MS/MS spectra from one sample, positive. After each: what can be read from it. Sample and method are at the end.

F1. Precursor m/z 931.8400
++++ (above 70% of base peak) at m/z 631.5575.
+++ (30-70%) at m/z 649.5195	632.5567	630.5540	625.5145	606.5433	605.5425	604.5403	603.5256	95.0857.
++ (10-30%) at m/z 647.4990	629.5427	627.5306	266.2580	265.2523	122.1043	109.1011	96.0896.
Small ions: 109.1011 C8H13+, 95.0857 C7H11+. No formula scored well. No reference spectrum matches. Elutes at 71.2 min.

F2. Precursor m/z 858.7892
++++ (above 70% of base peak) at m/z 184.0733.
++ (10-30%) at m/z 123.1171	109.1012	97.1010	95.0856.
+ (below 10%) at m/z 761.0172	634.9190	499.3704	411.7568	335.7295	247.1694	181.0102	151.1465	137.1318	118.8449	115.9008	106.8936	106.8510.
Small ions: 137.1318 C10H17+, 123.1171 C9H15+, 109.1012 C8H13+, 97.1010 C7H13+, 95.0856 C7H11+. No formula scored well. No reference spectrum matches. Elutes at 71.3 min.

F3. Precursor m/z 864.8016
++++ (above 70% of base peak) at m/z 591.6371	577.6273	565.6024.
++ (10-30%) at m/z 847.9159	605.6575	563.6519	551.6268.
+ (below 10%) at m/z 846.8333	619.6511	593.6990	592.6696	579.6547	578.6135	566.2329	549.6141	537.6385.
Ion formula C54H106NO6+; adduct and structure open. This scan alone may not settle the call. Elutes at 71.4 min.

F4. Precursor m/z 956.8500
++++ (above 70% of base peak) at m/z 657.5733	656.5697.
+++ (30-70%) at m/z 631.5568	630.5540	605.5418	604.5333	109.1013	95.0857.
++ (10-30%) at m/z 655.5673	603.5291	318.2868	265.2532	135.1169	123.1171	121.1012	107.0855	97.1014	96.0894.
Small ions: 135.1169 C10H15+, 123.1171 C9H15+, 121.1012 C9H13+, 109.1013 C8H13+, 107.0855 C8H11+, 97.1014 C7H13+, 95.0857 C7H11+. No formula scored well. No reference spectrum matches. Elutes at 71.4 min.

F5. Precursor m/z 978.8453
++++ (above 70% of base peak) at m/z 961.9830	655.6584 [C42H87O4+].
++ (10-30%) at m/z 943.9733	679.6511	657.6933 [C46H89O+]	629.6882	627.6277 [C40H83O4+].
+ (below 10%) at m/z 962.7872	961.3088	681.6871	677.6621	653.7539	651.6673	631.7535	625.7043	605.7448	391.3624	339.3797.
Ion formula probably C63H112NO6+. Elutes at 71.4 min.

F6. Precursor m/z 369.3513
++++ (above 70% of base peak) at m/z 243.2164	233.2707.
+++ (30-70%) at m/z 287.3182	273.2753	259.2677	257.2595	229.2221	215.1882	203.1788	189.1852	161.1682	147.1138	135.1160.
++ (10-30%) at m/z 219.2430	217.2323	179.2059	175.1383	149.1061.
Ion formula C27H45+; adduct and structure open. This scan alone may not settle the call. Much of the strong signal is not assigned to this ion. Elutes at 71.4 min.

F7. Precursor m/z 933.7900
++++ (above 70% of base peak) at m/z 933.7881 [precursor].
++ (10-30%) at m/z 651.5329	629.5501.
+ (below 10%) at m/z 677.5432	655.5710	653.5485	649.5171 [C41H70NaO4+]	633.5585	627.5371 [C41H71O4+]	625.5170	605.5459 [C37H74NaO4+]	603.5356	599.4994 [C37H68NaO4+]	577.5179	265.2529 [C18H33O+]	121.1010 [C9H13+]	109.1012 [C8H13+]	95.0856 [C7H11+].
C59H106NaO6+; most likely C59H106O6 as [M+Na]+. No structure assigned. Likely class: Glycerolipids. Elutes at 71.4 min.

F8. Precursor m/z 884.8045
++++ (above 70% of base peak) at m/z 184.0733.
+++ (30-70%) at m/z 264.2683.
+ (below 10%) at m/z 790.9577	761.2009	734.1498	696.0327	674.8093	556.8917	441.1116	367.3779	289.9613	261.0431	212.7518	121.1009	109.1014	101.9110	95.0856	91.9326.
Small ions: 121.1009 C9H13+, 109.1014 C8H13+, 95.0856 C7H11+. No formula scored well. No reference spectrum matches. Elutes at 71.4 min.

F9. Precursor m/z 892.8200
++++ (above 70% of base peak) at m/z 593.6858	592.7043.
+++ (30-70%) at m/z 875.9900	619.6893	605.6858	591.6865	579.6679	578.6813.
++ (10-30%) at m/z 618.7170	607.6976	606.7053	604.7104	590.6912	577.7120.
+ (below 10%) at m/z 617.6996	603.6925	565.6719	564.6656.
Ion formula probably C56H108NO6+. What was isolated is the M+2 isotope of that ion. Elutes at 71.5 min.

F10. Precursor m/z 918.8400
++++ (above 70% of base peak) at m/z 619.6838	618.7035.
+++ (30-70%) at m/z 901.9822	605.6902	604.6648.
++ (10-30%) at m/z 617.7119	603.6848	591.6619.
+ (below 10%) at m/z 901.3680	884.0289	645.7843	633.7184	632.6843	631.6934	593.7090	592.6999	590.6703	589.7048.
Ion formula probably C58H110NO6+. What was isolated is the M+2 isotope of that ion. Elutes at 71.5 min.

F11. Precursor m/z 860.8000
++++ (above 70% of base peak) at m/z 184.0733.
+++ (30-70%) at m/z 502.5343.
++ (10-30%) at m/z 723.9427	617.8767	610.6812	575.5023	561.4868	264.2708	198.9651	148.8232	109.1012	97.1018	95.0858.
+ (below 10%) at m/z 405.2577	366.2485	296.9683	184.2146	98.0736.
Small ions: 109.1012 C8H13+, 97.1018 C7H13+, 95.0858 C7H11+. No formula scored well. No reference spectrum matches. Elutes at 71.5 min.

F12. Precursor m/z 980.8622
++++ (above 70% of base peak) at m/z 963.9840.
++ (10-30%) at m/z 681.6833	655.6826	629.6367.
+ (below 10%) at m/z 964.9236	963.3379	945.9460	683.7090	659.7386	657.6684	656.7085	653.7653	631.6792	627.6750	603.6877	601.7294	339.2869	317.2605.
Ion formula probably C63H114NO6+. This scan alone may not settle the call. Much of the strong signal is not assigned to this ion. Elutes at 71.6 min.

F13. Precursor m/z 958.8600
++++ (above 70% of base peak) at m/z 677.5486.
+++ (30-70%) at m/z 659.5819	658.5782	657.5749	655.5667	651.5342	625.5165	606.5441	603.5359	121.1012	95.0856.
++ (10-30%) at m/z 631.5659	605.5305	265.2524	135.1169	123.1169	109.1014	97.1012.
Small ions: 135.1169 C10H15+, 123.1169 C9H15+, 121.1012 C9H13+, 109.1014 C8H13+, 97.1012 C7H13+, 95.0856 C7H11+. No formula scored well. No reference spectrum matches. Elutes at 71.6 min.

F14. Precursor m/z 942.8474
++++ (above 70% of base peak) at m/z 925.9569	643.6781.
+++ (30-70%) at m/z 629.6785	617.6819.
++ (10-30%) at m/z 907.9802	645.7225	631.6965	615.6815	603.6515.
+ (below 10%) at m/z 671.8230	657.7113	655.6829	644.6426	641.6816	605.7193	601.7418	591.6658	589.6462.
Ion formula probably C60H112NO6+. Elutes at 71.6 min.

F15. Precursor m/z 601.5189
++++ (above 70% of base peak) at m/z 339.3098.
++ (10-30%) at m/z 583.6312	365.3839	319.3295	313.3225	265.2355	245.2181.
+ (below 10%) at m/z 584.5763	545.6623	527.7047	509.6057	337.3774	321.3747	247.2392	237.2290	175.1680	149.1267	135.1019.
Ion formula probably C39H69O4+. This scan alone may not settle the call. Much of the strong signal is not assigned to this ion. Elutes at 71.6 min.

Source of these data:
Species: Homo sapiens
MS platform: LTQ Orbitrap Velos
Material: primary human airway epithelial cells
Treatment: icMERS-CoV infection
Time: 12 h
Extract: MPLEx chloroform/methanol, lipid phase
Method: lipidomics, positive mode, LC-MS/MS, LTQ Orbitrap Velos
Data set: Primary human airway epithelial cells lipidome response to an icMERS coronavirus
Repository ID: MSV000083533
